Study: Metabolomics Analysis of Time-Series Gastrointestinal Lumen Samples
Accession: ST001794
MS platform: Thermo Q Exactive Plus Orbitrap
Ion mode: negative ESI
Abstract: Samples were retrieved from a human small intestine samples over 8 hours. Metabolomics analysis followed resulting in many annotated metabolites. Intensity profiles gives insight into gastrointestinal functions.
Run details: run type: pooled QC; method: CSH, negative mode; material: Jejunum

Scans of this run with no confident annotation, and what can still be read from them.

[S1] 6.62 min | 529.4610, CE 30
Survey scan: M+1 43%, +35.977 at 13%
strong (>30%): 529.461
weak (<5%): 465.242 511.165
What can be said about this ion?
Tentative composition C35H61O3-. A better scan would help confirm this.

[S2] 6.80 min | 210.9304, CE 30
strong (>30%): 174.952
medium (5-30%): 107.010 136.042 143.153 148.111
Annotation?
Reads as inorganic or metal-containing ion. A better scan would help confirm this. Confidence 0.78.

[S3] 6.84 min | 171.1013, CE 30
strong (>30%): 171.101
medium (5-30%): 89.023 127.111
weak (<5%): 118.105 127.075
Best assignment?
Tentative composition C9H15O3-. A better scan would help confirm this. Confidence 0.85.
Annotated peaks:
- 89.023 C3H5O3-
- 127.075 C7H11O2-
- 127.111 C8H15O-
- 171.101 C9H15O3- precursor

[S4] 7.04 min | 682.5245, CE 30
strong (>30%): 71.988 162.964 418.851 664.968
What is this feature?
Reads as inorganic or metal-containing ion. Confidence 0.65. The spectrum may be mixed.

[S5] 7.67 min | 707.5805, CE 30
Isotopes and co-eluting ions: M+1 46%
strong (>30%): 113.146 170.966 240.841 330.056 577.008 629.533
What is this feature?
Tentative composition C43H79O7-. Some main peaks are unassigned, so the spectrum may be mixed.

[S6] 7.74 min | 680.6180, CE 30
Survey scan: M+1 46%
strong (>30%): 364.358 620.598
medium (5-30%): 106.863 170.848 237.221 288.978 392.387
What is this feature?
Composition C42H82NO5-; not identified further.

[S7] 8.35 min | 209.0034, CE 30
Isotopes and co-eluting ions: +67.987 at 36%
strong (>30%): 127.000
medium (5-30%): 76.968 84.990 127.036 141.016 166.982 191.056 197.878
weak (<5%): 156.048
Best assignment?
Reads as salt cluster ion (C5H7O6Na2-). A better scan would help confirm this. Confidence 0.94.

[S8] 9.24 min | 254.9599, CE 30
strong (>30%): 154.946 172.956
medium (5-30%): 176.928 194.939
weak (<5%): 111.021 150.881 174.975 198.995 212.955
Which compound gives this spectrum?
Reads as inorganic or metal-containing ion. Confidence 0.80. The spectrum may be mixed.

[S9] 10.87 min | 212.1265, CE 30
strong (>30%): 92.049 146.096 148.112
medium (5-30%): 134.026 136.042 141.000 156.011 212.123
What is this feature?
Unknown. The spectrum may be mixed.

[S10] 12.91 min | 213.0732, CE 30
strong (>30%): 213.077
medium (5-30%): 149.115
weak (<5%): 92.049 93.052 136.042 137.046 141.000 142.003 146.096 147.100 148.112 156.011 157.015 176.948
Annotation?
No confident match or formula. The spectrum may be mixed.
